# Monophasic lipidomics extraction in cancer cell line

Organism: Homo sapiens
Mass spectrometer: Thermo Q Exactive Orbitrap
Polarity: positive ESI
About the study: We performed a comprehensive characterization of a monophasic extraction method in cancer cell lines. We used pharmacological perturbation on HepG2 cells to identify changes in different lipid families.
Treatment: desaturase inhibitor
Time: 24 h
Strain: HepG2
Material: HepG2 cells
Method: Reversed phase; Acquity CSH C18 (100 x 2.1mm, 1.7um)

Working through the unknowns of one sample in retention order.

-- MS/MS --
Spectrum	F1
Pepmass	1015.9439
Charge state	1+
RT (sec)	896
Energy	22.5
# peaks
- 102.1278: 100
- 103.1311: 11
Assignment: Ion formula probably C65H124NO6+. What was isolated is the M+1 isotope of that ion.

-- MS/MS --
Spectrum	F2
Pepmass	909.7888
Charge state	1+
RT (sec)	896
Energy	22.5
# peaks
- 909.7877: 100 = precursor
- 627.5331: 9
- 605.5501: 4
- 608.5595: 4
- 101.0895: 4
- 625.5181: 4 = C39H70NaO4+
- 609.5664: 3
- 607.5555: 3
- 101.0818: 2
- 606.5471: 2
- 603.5370: 1 = C39H71O4+
- 599.5029: 1
- 653.5482: 1 = C41H74NaO4+
- 610.5704: 1
Assignment: C57H106NaO6+; most likely C57H106O6 as [M+Na]+. No structure assigned. Class: Glycerolipids.

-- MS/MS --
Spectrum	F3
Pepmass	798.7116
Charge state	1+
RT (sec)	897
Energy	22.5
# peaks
- 369.3515: 100 = C27H45+
- 161.1326: 12 = C12H17+
- 135.1169: 11 = C10H15+
- 147.1170: 9 = C11H15+
- 257.2263: 3
- 81.0696: 3
Assignment: Probably CE 28:6, C55H88O2, as [M+NH4]+.

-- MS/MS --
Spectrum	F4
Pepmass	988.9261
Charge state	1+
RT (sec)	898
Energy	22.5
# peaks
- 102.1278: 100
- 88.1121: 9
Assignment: Ion formula probably C63H122NO6+. This scan alone may not settle the call.

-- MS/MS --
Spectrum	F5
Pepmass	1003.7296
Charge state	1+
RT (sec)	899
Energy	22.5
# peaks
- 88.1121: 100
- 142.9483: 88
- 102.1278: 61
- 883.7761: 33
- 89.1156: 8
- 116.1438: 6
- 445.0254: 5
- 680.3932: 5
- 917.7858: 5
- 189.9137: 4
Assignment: Low-mass fragments fit 116.1438 C7H18N+, 102.1278 C6H16N+, 88.1121 C5H14N+. No formula scored well. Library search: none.

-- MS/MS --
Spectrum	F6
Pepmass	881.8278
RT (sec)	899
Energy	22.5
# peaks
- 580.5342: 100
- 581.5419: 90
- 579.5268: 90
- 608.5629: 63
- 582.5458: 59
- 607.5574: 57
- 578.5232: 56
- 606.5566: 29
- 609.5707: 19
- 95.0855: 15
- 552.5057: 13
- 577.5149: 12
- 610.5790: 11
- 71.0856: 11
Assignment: Ion formula C54H109N2O6+; adduct and structure open. Another ion of the same compound would help confirm this.

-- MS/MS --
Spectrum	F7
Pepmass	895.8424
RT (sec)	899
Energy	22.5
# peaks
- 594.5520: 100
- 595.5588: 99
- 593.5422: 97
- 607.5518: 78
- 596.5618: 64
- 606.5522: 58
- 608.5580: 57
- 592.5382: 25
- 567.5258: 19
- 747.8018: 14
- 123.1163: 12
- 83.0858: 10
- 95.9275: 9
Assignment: Ion formula C55H111N2O6+; adduct and structure open. Another ion of the same compound would help confirm this.

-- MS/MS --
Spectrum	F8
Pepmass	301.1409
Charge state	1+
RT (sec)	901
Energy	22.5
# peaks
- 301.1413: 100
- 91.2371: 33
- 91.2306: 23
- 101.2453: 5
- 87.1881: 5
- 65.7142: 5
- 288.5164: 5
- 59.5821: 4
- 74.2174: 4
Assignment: Ion formula C16H22NaO4+; adduct and structure open. Another ion of the same compound would help confirm this.

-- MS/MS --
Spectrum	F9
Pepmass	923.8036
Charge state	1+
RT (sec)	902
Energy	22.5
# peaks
- 923.8030: 100 = precursor
- 641.5497: 5
- 639.5314: 2 = C40H72NaO4+
- 625.5272: 1
- 627.5311: 1
- 617.5435: 1
- 360.2173: 1
- 300.8845: 1
- 146.0084: 1
- 104.8558: 1
- 88.0082: 1
Assignment: Ion formula probably C58H108NaO6+.

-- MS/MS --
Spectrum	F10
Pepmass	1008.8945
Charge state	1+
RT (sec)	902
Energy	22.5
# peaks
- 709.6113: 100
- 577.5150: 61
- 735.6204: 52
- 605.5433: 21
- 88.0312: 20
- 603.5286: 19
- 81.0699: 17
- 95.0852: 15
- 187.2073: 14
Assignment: Ion formula C65H118NO6+; adduct and structure open. This scan alone may not settle the call.

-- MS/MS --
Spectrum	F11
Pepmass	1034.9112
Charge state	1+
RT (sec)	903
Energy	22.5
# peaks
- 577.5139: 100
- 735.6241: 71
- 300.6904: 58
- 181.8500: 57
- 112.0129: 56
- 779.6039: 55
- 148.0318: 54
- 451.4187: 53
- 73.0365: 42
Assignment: Ion formula probably C67H120NO6+.

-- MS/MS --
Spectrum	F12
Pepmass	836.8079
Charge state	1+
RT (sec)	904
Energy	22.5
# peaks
- 563.5427: 100 = C37H71O3+
- 537.5208: 10
- 83.0854: 9 = C6H11+
- 97.1010: 9 = C7H13+
- 551.4976: 7
- 208.0448: 7
- 555.1608: 7
- 560.9413: 7
- 362.7915: 6
Assignment: C53H106NO5+; most likely C53H102O5 as [M+NH4]+. No structure assigned. This scan alone may not settle the call.

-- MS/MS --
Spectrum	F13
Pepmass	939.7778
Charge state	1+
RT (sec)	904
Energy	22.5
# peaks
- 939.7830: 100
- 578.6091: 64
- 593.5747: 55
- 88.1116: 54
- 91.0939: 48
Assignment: Ion formula probably C58H108KO6+. Another ion of the same compound would help confirm this.

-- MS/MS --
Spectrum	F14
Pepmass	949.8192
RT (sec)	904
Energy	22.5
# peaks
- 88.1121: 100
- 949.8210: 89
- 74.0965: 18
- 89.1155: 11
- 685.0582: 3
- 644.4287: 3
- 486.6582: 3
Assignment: Ion formula C60H110NaO6+; adduct and structure open. Another ion of the same compound would help confirm this. Some main peaks are unassigned, so the spectrum may be mixed. The spectrum may be mixed.

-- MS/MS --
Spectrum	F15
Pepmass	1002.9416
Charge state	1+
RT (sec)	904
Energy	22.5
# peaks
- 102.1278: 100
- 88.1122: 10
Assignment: Ion formula probably C64H124NO6+.
